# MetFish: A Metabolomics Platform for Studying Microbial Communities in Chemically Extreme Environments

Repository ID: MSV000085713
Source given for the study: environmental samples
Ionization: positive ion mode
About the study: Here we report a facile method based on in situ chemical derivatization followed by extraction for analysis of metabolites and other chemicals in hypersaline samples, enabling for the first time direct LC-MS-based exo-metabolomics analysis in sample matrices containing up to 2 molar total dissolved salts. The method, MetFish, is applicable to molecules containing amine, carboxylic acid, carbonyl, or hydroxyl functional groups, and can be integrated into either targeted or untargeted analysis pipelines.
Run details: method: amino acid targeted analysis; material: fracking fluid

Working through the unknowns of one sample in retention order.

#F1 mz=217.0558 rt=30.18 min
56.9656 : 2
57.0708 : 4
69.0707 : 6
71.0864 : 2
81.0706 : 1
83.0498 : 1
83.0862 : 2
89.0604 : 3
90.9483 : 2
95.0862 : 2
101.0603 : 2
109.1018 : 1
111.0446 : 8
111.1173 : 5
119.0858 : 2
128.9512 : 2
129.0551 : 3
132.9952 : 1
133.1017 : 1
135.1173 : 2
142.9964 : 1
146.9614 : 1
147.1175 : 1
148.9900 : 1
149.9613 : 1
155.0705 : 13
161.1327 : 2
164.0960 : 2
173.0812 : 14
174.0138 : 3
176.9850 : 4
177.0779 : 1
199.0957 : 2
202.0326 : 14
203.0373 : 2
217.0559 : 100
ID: Small ions: 57.0708 C4H9+. No formula scored well. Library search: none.

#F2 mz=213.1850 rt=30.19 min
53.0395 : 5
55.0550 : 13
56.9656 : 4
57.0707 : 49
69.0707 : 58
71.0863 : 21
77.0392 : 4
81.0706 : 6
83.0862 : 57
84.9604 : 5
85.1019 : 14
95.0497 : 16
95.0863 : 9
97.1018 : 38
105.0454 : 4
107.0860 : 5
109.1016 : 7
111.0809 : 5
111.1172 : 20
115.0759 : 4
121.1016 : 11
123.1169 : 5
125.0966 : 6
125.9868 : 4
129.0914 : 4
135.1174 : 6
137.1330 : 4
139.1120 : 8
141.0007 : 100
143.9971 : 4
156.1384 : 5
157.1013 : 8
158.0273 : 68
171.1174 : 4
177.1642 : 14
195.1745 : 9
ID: C13H25O2+; most likely C13H24O2 as [M+H]+. No structure assigned. Estimated probability 0.79.
Peak assignments: 53.0395 C4H5+; 55.0550 C4H7+; 57.0707 C4H9+; 69.0707 C5H9+; 71.0863 C5H11+; 77.0392 C6H5+; 81.0706 C6H9+; 83.0862 C6H11+; 85.1019 C6H13+; 95.0497 C6H7O+; 95.0863 C7H11+; 97.1018 C7H13+; 107.0860 C8H11+; 109.1016 C8H13+; 111.0809 C7H11O+; 111.1172 C8H15+; 123.1169 C9H15+; 125.0966 C8H13O+; 129.0914 C7H13O2+; 135.1174 C10H15+; 137.1330 C10H17+; 139.1120 C9H15O+; 177.1642 C13H21+; 195.1745 C13H23O+

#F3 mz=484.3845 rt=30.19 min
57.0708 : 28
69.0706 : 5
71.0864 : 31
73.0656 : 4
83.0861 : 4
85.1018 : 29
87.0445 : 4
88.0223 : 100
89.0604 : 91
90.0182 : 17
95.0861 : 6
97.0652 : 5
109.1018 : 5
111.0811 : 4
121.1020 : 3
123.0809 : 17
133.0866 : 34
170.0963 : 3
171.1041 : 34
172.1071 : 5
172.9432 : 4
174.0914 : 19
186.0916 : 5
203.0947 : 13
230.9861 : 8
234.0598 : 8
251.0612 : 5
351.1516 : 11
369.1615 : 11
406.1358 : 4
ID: Small ions: 133.0866 C6H13O3+, 123.0809 C8H11O+, 109.1018 C8H13+, 95.0861 C7H11+, 89.0604 C4H9O2+, 85.1018 C6H13+, 71.0864 C5H11+, 57.0708 C4H9+. No formula scored well. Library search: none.
